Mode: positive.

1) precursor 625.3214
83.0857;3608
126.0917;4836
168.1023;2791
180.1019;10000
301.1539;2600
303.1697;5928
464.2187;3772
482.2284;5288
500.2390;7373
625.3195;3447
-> Likely formula C33H44N4O8 ([M+H]+, ion C33H45N4O8+). Likely class: Tetrapyrroles and derivatives. This scan alone may not settle the call. (p = 0.89). Observed at 3.8 min.
Annotated peaks: m/z 83.0857 C6H11+ | m/z 126.0917 C7H12NO+ | m/z 168.1023 C9H14NO2+ | m/z 180.1019 C10H14NO2+ | m/z 301.1539 C17H21N2O3+ | m/z 303.1697 C17H23N2O3+ | m/z 464.2187 C26H30N3O5+ | m/z 482.2284 C26H32N3O6+ | m/z 500.2390 C26H34N3O7+ | m/z 625.3195 C33H45N4O8+ precursor

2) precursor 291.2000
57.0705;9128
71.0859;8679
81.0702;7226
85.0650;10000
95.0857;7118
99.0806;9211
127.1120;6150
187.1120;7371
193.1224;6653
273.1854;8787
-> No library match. No confident formula. Low-mass fragments fit 81.0702 C6H9+, 71.0859 C5H11+, 57.0705 C4H9+. Observed at 4.9 min.

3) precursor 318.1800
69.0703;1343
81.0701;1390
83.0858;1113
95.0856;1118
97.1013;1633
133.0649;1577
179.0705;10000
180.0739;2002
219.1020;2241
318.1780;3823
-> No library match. Formula candidates: C17H24N3O3+ (score 0.23, explains 90%). Low-mass fragments fit 97.1013 C7H13+, 95.0856 C7H11+, 83.0858 C6H11+, 81.0701 C6H9+, 69.0703 C5H9+. Observed at 4.7 min.

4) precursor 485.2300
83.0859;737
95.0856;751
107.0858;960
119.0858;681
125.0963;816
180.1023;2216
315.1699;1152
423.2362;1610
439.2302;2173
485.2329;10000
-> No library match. No confident formula. Low-mass fragments fit 119.0858 C9H11+, 107.0858 C8H11+, 95.0856 C7H11+, 83.0859 C6H11+. Observed at 3.7 min.

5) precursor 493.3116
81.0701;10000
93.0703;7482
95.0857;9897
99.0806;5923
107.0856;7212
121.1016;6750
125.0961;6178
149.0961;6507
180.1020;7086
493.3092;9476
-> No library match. Formula candidates: C23H45N2O9+ (score 0.13, explains 100%). Low-mass fragments fit 107.0856 C8H11+, 95.0857 C7H11+, 93.0703 C7H9+, 81.0701 C6H9+. Observed at 4.5 min.

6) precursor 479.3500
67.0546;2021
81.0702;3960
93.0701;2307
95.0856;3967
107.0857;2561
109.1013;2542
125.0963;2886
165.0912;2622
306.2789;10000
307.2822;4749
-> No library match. No confident formula. Low-mass fragments fit 109.1013 C8H13+, 107.0857 C8H11+, 95.0856 C7H11+, 93.0701 C7H9+, 81.0702 C6H9+, 67.0546 C5H7+. Observed at 4.9 min.

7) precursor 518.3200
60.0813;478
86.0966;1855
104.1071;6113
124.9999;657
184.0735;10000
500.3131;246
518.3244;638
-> Likely formula C26H48NO7P ([M+H]+, ion C26H49NO7P+). (p = 0.90). Observed at 4.9 min.
Annotated peaks: m/z 60.0813 C3H10N+ | m/z 86.0966 C5H12N+ | m/z 104.1071 C5H14NO+ | m/z 124.9999 C2H6O4P+ | m/z 184.0735 C5H15NO4P+ | m/z 518.3244 C26H49NO7P+ precursor

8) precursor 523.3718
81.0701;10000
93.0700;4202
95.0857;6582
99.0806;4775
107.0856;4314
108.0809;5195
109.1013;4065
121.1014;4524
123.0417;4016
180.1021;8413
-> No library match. No confident formula. Low-mass fragments fit 109.1013 C8H13+, 108.0809 C7H10N+, 107.0856 C8H11+, 95.0857 C7H11+, 93.0700 C7H9+, 81.0701 C6H9+. Observed at 4.4 min.

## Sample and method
Organism: Homo sapiens
MS platform: Q Exactive
Preparation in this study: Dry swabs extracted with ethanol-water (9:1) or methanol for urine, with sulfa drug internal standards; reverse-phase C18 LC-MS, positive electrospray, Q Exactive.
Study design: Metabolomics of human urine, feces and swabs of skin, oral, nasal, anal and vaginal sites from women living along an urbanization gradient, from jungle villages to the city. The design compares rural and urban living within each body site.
Clinical group: healthy
Method: C18 positive ESI, Q Exactive
Extract: ethanol-water (9:1)
Material: feces
Project: Amerindians UrbanizationGradient
MassIVE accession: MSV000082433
